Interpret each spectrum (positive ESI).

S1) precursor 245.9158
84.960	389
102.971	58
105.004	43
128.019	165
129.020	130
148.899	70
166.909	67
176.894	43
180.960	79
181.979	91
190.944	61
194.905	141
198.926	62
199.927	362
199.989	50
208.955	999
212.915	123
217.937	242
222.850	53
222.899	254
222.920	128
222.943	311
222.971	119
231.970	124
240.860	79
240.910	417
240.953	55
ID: Reads as inorganic or metal-containing ion. Eluted at 1.1 min.

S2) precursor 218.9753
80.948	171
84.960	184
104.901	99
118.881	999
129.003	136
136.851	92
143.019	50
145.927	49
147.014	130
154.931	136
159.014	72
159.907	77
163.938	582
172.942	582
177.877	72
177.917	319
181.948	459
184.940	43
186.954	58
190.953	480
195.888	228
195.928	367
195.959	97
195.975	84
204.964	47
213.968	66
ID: Reads as inorganic or metal-containing ion. Eluted at 1.2 min.

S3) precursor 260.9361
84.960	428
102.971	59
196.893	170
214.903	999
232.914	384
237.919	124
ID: Reads as inorganic or metal-containing ion. Eluted at 1.2 min.

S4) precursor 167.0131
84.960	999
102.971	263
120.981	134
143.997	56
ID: Reads as inorganic or metal-containing ion. Eluted at 1.2 min.

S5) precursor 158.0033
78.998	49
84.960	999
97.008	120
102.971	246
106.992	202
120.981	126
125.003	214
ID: Probably not a sample metabolite as such: calcium adduct ion, CaC6H4N3+. Eluted at 1.2 min.

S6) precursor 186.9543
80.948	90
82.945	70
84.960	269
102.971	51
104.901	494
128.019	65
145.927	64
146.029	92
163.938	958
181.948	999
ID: Reads as inorganic or metal-containing ion. Eluted at 1.2 min.

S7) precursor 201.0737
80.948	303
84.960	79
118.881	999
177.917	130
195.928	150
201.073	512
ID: Best ion formula, uncertain: C7H14NaO5+. A better scan would help confirm this. Some main peaks are unassigned, so the spectrum may be mixed. Eluted at 1.2 min.

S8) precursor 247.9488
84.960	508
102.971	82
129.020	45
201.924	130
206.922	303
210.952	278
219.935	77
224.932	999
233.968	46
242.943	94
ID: Reads as inorganic or metal-containing ion. Eluted at 1.2 min.

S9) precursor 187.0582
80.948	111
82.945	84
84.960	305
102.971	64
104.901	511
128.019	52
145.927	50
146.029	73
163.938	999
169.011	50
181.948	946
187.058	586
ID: Best ion formula, uncertain: C6H12NaO5+. A better scan would help confirm this. Some main peaks are unassigned, so the spectrum may be mixed. Eluted at 1.2 min.

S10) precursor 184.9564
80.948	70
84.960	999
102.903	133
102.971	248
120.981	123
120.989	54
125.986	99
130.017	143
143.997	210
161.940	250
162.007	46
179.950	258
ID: Reads as inorganic or metal-containing ion. Eluted at 1.2 min.

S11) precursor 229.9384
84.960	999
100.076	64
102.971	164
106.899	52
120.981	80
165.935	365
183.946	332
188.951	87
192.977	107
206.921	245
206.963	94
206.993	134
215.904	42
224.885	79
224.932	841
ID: Reads as inorganic or metal-containing ion. Eluted at 1.2 min.

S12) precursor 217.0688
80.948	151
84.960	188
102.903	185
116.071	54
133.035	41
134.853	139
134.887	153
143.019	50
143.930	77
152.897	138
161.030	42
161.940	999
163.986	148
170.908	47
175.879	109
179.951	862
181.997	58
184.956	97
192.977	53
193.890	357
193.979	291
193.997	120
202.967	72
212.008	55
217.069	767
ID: Reads as inorganic or metal-containing ion. A better scan would help confirm this. Eluted at 1.2 min.

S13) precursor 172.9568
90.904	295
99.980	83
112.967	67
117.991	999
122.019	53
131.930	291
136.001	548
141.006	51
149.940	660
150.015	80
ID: Reads as inorganic or metal-containing ion. Eluted at 1.2 min.

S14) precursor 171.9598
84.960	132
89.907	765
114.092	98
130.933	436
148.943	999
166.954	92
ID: Reads as inorganic or metal-containing ion. Eluted at 1.3 min.

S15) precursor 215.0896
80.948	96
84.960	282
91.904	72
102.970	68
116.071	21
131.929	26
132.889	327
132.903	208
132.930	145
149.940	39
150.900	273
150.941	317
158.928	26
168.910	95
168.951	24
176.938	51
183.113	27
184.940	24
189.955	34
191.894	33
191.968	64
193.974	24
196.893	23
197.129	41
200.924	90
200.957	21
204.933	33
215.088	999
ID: No confident match or formula. Eluted at 1.3 min.

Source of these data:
Source given for the study: environmental samples
Acquired on: Q Exactive
Preparation in this study: Seawater solid-phase extraction on PPL cartridges, analysed by untargeted LC-MS/MS on a Q Exactive.
Extract: PPL solid-phase extraction
Material: coastal sea water DOM
Study: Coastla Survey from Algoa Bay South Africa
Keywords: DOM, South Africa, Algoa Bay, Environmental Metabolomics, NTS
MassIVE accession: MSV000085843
